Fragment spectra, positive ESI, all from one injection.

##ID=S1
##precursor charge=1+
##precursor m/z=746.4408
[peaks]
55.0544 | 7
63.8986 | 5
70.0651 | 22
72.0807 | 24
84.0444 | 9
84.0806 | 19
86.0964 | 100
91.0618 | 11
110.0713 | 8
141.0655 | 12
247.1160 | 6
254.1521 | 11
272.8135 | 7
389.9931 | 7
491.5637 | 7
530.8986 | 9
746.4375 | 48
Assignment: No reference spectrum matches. Formula: undetermined. By mass alone: 141.0655 C6H9N2O2+, 110.0713 C5H8N3+, 86.0964 C5H12N+, 84.0806 C5H10N+, 84.0444 C4H6NO+, 72.0807 C4H10N+, 70.0651 C4H8N+, 55.0544 C4H7+. Possible markers: 86.0964 (leucine or isoleucine immonium), 84.0806 (lysine or pipecolate immonium), 70.0651 (proline immonium). Retention time: 3.2 min.

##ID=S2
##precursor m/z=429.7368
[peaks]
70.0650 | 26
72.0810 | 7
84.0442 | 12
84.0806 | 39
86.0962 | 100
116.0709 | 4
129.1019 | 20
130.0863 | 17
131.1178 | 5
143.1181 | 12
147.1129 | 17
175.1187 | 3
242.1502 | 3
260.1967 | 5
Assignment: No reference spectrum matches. Formula: undetermined. By mass alone: 147.1129 C6H15N2O2+, 143.1181 C7H15N2O+, 130.0863 C6H12NO2+, 129.1019 C6H13N2O+, 86.0962 C5H12N+, 84.0806 C5H10N+, 84.0442 C4H6NO+, 72.0810 C4H10N+, 70.0650 C4H8N+. Possible markers: 86.0962 (leucine or isoleucine immonium), 84.0806 (lysine or pipecolate immonium), 70.0650 (proline immonium). Retention time: 3.3 min.

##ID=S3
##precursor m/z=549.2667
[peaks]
70.0650 | 100 (C4H8N+)
72.0810 | 4
74.0601 | 9 (C3H8NO+)
84.0445 | 5 (C4H6NO+)
84.0808 | 6 (C5H10N+)
86.0965 | 7 (C5H12N+)
120.0807 | 33 (C8H10N+)
129.1025 | 4 (C6H13N2O+)
133.0610 | 7 (C4H9N2O3+)
141.1021 | 21 (C7H13N2O+)
169.0968 | 14 (C8H13N2O2+)
217.1335 | 7 (C13H17N2O+)
221.1278 | 4
227.0664 | 3
234.1084 | 5 (C8H16N3O5+)
245.1297 | 4
249.1224 | 5 (C13H17N2O3+)
316.1661 | 6 (C17H22N3O3+)
399.2034 | 4
417.2110 | 5
478.2310 | 6
531.2572 | 3
549.2638 | 24 (C25H37N6O8+ precursor)
Assignment: Best ion formula, uncertain: C25H37N6O8+. Retention time: 3.4 min.

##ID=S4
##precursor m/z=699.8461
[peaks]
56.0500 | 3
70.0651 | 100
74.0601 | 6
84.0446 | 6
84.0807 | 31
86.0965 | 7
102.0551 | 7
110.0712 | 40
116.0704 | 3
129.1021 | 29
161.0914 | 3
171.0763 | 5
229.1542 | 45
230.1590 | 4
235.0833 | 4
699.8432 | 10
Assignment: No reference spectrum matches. Formula: undetermined. By mass alone: 129.1021 C6H13N2O+, 110.0712 C5H8N3+, 102.0551 C4H8NO2+, 86.0965 C5H12N+, 84.0807 C5H10N+, 84.0446 C4H6NO+, 74.0601 C3H8NO+, 70.0651 C4H8N+. Possible markers: 110.0712 (histidine immonium), 84.0807 (lysine or pipecolate immonium), 70.0651 (proline immonium). Retention time: 3.5 min.

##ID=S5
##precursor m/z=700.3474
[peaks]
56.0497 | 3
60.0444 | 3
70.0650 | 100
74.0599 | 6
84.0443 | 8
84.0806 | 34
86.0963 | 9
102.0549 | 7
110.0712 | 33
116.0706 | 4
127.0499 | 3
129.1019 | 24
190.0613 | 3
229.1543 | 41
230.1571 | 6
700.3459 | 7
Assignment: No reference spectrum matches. Formula: undetermined. By mass alone: 129.1019 C6H13N2O+, 110.0712 C5H8N3+, 102.0549 C4H8NO2+, 86.0963 C5H12N+, 84.0806 C5H10N+, 84.0443 C4H6NO+, 74.0599 C3H8NO+, 70.0650 C4H8N+. Possible markers: 110.0712 (histidine immonium), 84.0806 (lysine or pipecolate immonium), 70.0650 (proline immonium). Retention time: 3.5 min.

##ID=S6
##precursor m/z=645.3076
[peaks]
60.0444 | 10 (C2H6NO+)
69.9989 | 3
70.0650 | 100 (C4H8N+)
72.0807 | 10 (C4H10N+)
74.0598 | 8 (C3H8NO+)
84.0441 | 19 (C4H6NO+)
84.0805 | 8 (C5H10N+)
86.0962 | 8 (C5H12N+)
102.0548 | 29 (C4H8NO2+)
122.0597 | 4
127.0864 | 5 (C6H11N2O+)
130.0495 | 7 (C5H8NO3+)
136.0751 | 11 (C8H10NO+)
158.0927 | 5 (C6H12N3O2+)
167.0811 | 10 (C8H11N2O2+)
195.0762 | 12 (C9H11N2O3+)
213.0858 | 8 (C9H13N2O4+)
215.1386 | 33 (C10H19N2O3+)
241.0813 | 6 (C10H13N2O5+)
342.1286 | 24 (C14H20N3O7+)
413.1699 | 22
Assignment: Likely formula C27H44N6O12 ([M+H]+, ion C27H45N6O12+). Class: Polypeptides. Retention time: 3.7 min.

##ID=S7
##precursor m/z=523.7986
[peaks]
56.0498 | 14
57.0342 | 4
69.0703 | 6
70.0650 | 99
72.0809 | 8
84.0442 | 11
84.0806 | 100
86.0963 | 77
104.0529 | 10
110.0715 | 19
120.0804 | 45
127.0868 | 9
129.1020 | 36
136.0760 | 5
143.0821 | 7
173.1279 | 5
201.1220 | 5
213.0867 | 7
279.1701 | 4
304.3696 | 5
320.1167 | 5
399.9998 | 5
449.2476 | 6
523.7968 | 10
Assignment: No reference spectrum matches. Formula: undetermined. By mass alone: 173.1279 C8H17N2O2+, 136.0760 C8H10NO+, 129.1020 C6H13N2O+, 127.0868 C6H11N2O+, 120.0804 C8H10N+, 110.0715 C5H8N3+, 86.0963 C5H12N+, 84.0806 C5H10N+, 84.0442 C4H6NO+, 72.0809 C4H10N+, 70.0650 C4H8N+, 69.0703 C5H9+, 56.0498 C3H6N+. Possible markers: 120.0804 (phenylalanine immonium), 110.0715 (histidine immonium), 86.0963 (leucine or isoleucine immonium). Retention time: 3.9 min.

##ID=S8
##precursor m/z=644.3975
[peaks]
70.0651 | 100 (C4H8N+)
72.0809 | 5 (C4H10N+)
82.9353 | 4
84.0807 | 10 (C5H10N+)
86.0963 | 31 (C5H12N+)
91.0622 | 11
120.0805 | 5 (C8H10N+)
129.1019 | 6 (C6H13N2O+)
136.0754 | 4 (C8H10NO+)
141.1020 | 24 (C7H13N2O+)
152.8521 | 4
153.0149 | 4
169.0968 | 26 (C8H13N2O2+)
201.1230 | 10 (C9H17N2O3+)
203.8528 | 4
216.7751 | 4
251.7949 | 4
282.1807 | 9 (C14H24N3O3+)
371.2269 | 23 (C16H35O9+)
397.2063 | 14
510.2906 | 9 (C24H40N5O7+ loss of C5H14N2O2)
553.3812 | 4
554.9535 | 5
Assignment: Best ion formula, uncertain: C29H54N7O9+. Another ion of the same compound would help confirm this. Retention time: 4.2 min.

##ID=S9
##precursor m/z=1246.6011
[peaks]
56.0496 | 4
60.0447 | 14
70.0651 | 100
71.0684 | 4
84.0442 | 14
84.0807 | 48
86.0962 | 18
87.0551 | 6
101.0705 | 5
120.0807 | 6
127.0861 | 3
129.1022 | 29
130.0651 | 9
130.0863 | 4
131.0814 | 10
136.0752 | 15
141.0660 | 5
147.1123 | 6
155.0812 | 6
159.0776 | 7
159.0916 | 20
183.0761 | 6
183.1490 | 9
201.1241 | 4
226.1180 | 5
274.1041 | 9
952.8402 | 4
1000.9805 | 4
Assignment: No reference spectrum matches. Formula: undetermined. By mass alone: 159.0916 C10H11N2+, 155.0812 C7H11N2O2+, 147.1123 C6H15N2O2+, 141.0660 C6H9N2O2+, 136.0752 C8H10NO+, 131.0814 C5H11N2O2+, 130.0651 C9H8N+, 129.1022 C6H13N2O+, 120.0807 C8H10N+, 101.0705 C4H9N2O+, 87.0551 C3H7N2O+, 86.0962 C5H12N+, 84.0807 C5H10N+, 84.0442 C4H6NO+, 70.0651 C4H8N+, 60.0447 C2H6NO+. Possible markers: 159.0916 (tryptophan immonium), 136.0752 (tyrosine immonium), 86.0962 (leucine or isoleucine immonium). Retention time: 4.5 min.

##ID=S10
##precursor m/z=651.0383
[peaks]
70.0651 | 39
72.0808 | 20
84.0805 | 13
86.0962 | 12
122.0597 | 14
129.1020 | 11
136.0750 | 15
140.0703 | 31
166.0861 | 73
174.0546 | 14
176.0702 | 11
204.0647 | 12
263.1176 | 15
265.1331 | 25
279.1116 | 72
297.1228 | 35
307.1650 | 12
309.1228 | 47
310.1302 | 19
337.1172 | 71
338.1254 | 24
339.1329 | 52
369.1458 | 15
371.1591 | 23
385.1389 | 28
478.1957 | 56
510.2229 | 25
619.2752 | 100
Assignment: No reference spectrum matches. Formula: undetermined. By mass alone: 166.0861 C9H12NO2+, 140.0703 C7H10NO2+, 129.1020 C6H13N2O+, 122.0597 C7H8NO+, 86.0962 C5H12N+, 84.0805 C5H10N+, 72.0808 C4H10N+, 70.0651 C4H8N+. Possible markers: 70.0651 (proline immonium). Retention time: 4.6 min.

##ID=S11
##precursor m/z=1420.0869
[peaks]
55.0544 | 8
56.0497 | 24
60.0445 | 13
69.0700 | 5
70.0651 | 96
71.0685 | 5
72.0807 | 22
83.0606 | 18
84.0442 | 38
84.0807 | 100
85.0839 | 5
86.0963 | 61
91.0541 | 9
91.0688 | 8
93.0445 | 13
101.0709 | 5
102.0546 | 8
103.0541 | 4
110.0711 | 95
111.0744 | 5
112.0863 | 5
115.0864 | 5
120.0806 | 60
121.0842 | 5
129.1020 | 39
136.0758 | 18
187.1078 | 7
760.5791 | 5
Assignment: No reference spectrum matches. Formula: undetermined. By mass alone: 136.0758 C8H10NO+, 129.1020 C6H13N2O+, 120.0806 C8H10N+, 110.0711 C5H8N3+, 102.0546 C4H8NO2+, 93.0445 C5H5N2+, 91.0541 C7H7+, 86.0963 C5H12N+, 84.0807 C5H10N+, 84.0442 C4H6NO+, 83.0606 C4H7N2+, 72.0807 C4H10N+, 70.0651 C4H8N+, 69.0700 C5H9+, 60.0445 C2H6NO+, 56.0497 C3H6N+, 55.0544 C4H7+. Possible markers: 136.0758 (tyrosine immonium), 120.0806 (phenylalanine immonium), 110.0711 (histidine immonium). Retention time: 4.7 min.

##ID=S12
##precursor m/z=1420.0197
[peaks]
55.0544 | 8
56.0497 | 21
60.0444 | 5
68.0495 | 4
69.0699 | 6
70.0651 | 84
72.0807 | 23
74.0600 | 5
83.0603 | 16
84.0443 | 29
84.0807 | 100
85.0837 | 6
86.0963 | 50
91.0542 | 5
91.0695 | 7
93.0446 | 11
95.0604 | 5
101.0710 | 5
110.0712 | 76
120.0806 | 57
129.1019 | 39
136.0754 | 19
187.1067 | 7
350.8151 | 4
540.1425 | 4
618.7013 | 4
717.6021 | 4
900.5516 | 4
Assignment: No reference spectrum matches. Formula: undetermined. By mass alone: 136.0754 C8H10NO+, 129.1019 C6H13N2O+, 120.0806 C8H10N+, 110.0712 C5H8N3+, 93.0446 C5H5N2+, 91.0542 C7H7+, 86.0963 C5H12N+, 84.0807 C5H10N+, 84.0443 C4H6NO+, 83.0603 C4H7N2+, 72.0807 C4H10N+, 70.0651 C4H8N+, 69.0699 C5H9+, 60.0444 C2H6NO+, 56.0497 C3H6N+, 55.0544 C4H7+. Possible markers: 136.0754 (tyrosine immonium), 120.0806 (phenylalanine immonium), 110.0712 (histidine immonium). Retention time: 4.7 min.

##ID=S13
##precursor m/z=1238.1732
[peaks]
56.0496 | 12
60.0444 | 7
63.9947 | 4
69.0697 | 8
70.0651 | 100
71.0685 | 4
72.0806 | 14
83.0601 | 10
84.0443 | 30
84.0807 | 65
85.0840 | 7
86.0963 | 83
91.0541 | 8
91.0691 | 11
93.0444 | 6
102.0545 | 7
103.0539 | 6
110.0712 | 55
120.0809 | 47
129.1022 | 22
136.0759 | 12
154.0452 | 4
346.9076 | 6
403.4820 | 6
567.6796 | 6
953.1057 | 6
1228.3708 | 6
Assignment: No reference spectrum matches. Formula: undetermined. By mass alone: 136.0759 C8H10NO+, 129.1022 C6H13N2O+, 120.0809 C8H10N+, 110.0712 C5H8N3+, 103.0539 C8H7+, 102.0545 C4H8NO2+, 93.0444 C5H5N2+, 91.0541 C7H7+, 86.0963 C5H12N+, 84.0807 C5H10N+, 84.0443 C4H6NO+, 83.0601 C4H7N2+, 72.0806 C4H10N+, 70.0651 C4H8N+, 69.0697 C5H9+, 60.0444 C2H6NO+, 56.0496 C3H6N+. Possible markers: 120.0809 (phenylalanine immonium), 110.0712 (histidine immonium), 86.0963 (leucine or isoleucine immonium). Retention time: 4.7 min.

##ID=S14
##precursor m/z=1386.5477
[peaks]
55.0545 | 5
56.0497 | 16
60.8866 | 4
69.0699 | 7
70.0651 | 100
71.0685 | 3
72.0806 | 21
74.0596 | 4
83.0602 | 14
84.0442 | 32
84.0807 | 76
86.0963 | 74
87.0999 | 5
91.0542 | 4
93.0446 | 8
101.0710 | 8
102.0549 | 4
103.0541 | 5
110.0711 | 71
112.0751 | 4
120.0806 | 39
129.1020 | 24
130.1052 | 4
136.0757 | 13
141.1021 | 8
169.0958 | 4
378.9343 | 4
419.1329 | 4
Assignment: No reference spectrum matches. Formula: undetermined. By mass alone: 141.1021 C7H13N2O+, 136.0757 C8H10NO+, 129.1020 C6H13N2O+, 120.0806 C8H10N+, 110.0711 C5H8N3+, 103.0541 C8H7+, 101.0710 C4H9N2O+, 93.0446 C5H5N2+, 86.0963 C5H12N+, 84.0807 C5H10N+, 84.0442 C4H6NO+, 83.0602 C4H7N2+, 72.0806 C4H10N+, 70.0651 C4H8N+, 69.0699 C5H9+, 56.0497 C3H6N+, 55.0545 C4H7+. Possible markers: 120.0806 (phenylalanine immonium), 110.0711 (histidine immonium), 86.0963 (leucine or isoleucine immonium). Retention time: 4.7 min.

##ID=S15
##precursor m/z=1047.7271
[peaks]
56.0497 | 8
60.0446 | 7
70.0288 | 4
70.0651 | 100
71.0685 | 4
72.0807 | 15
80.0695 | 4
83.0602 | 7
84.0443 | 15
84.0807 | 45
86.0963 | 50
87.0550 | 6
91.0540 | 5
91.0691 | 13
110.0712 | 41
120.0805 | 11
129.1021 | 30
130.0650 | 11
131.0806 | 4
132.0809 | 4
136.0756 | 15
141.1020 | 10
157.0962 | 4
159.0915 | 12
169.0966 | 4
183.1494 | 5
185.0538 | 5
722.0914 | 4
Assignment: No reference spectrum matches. Formula: undetermined. By mass alone: 159.0915 C10H11N2+, 141.1020 C7H13N2O+, 136.0756 C8H10NO+, 130.0650 C9H8N+, 129.1021 C6H13N2O+, 120.0805 C8H10N+, 110.0712 C5H8N3+, 91.0540 C7H7+, 87.0550 C3H7N2O+, 86.0963 C5H12N+, 84.0807 C5H10N+, 84.0443 C4H6NO+, 83.0602 C4H7N2+, 72.0807 C4H10N+, 70.0651 C4H8N+, 60.0446 C2H6NO+, 56.0497 C3H6N+. Possible markers: 136.0756 (tyrosine immonium), 110.0712 (histidine immonium), 86.0963 (leucine or isoleucine immonium). Retention time: 4.8 min.

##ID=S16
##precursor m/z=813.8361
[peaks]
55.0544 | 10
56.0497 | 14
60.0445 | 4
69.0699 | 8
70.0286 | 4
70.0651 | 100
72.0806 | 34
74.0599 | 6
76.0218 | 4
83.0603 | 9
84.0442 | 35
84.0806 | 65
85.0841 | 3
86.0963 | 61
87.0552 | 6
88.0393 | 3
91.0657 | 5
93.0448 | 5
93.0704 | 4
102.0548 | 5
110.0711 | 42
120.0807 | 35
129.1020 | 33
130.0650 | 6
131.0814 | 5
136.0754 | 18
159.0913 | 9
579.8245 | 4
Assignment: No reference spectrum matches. Formula: undetermined. By mass alone: 159.0913 C10H11N2+, 136.0754 C8H10NO+, 130.0650 C9H8N+, 129.1020 C6H13N2O+, 120.0807 C8H10N+, 110.0711 C5H8N3+, 93.0448 C5H5N2+, 87.0552 C3H7N2O+, 86.0963 C5H12N+, 84.0806 C5H10N+, 84.0442 C4H6NO+, 83.0603 C4H7N2+, 74.0599 C3H8NO+, 72.0806 C4H10N+, 70.0651 C4H8N+, 69.0699 C5H9+, 56.0497 C3H6N+, 55.0544 C4H7+. Possible markers: 136.0754 (tyrosine immonium), 120.0807 (phenylalanine immonium), 110.0711 (histidine immonium). Retention time: 4.9 min.

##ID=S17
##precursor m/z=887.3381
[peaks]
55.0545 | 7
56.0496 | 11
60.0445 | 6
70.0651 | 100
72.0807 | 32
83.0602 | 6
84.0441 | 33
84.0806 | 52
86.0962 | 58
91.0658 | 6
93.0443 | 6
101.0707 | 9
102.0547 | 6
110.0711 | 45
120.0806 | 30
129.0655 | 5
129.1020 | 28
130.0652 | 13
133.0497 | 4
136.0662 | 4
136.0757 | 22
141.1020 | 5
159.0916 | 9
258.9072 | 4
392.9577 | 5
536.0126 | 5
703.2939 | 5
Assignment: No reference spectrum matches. Formula: undetermined. By mass alone: 159.0916 C10H11N2+, 141.1020 C7H13N2O+, 136.0757 C8H10NO+, 130.0652 C9H8N+, 129.1020 C6H13N2O+, 129.0655 C5H9N2O2+, 120.0806 C8H10N+, 110.0711 C5H8N3+, 102.0547 C4H8NO2+, 101.0707 C4H9N2O+, 93.0443 C5H5N2+, 86.0962 C5H12N+, 84.0806 C5H10N+, 84.0441 C4H6NO+, 83.0602 C4H7N2+, 72.0807 C4H10N+, 70.0651 C4H8N+, 60.0445 C2H6NO+, 56.0496 C3H6N+, 55.0545 C4H7+. Possible markers: 136.0757 (tyrosine immonium), 120.0806 (phenylalanine immonium), 110.0711 (histidine immonium). Retention time: 4.9 min.

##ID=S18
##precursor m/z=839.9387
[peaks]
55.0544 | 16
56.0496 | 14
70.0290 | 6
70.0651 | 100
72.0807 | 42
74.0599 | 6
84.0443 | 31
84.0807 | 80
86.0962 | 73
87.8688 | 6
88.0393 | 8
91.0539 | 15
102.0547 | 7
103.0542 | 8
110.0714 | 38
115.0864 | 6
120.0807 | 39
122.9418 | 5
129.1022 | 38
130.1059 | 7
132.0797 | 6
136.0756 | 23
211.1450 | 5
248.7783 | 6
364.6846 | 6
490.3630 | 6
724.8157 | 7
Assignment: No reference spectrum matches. Formula: undetermined. By mass alone: 136.0756 C8H10NO+, 129.1022 C6H13N2O+, 120.0807 C8H10N+, 115.0864 C5H11N2O+, 110.0714 C5H8N3+, 103.0542 C8H7+, 102.0547 C4H8NO2+, 91.0539 C7H7+, 88.0393 C3H6NO2+, 86.0962 C5H12N+, 84.0807 C5H10N+, 84.0443 C4H6NO+, 74.0599 C3H8NO+, 72.0807 C4H10N+, 70.0651 C4H8N+, 70.0290 C3H4NO+, 56.0496 C3H6N+, 55.0544 C4H7+. Possible markers: 136.0756 (tyrosine immonium), 120.0807 (phenylalanine immonium), 110.0714 (histidine immonium). Retention time: 4.9 min.

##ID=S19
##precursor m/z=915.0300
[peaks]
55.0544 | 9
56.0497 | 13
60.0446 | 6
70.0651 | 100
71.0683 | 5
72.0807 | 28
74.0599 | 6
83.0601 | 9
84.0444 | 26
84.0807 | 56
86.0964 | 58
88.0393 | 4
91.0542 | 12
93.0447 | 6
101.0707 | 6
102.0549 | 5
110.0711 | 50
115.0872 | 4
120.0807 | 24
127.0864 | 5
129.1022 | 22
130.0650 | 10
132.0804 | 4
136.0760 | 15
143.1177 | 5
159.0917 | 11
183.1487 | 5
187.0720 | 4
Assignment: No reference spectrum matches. Formula: undetermined. By mass alone: 159.0917 C10H11N2+, 136.0760 C8H10NO+, 130.0650 C9H8N+, 129.1022 C6H13N2O+, 127.0864 C6H11N2O+, 120.0807 C8H10N+, 110.0711 C5H8N3+, 102.0549 C4H8NO2+, 101.0707 C4H9N2O+, 93.0447 C5H5N2+, 91.0542 C7H7+, 86.0964 C5H12N+, 84.0807 C5H10N+, 84.0444 C4H6NO+, 83.0601 C4H7N2+, 74.0599 C3H8NO+, 72.0807 C4H10N+, 70.0651 C4H8N+, 60.0446 C2H6NO+, 56.0497 C3H6N+, 55.0544 C4H7+. Possible markers: 136.0760 (tyrosine immonium), 120.0807 (phenylalanine immonium), 110.0711 (histidine immonium). Retention time: 4.9 min.

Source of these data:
Organism or sample type: Mus musculus
Instrument: Q Exactive
Study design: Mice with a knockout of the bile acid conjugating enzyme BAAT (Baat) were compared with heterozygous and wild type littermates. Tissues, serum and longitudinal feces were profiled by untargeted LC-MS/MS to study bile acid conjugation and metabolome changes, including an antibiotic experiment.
Genotype: wild type
Material: cecum
Extract: 70% methanol
Title: BAAT knockout mouse metabolome
MassIVE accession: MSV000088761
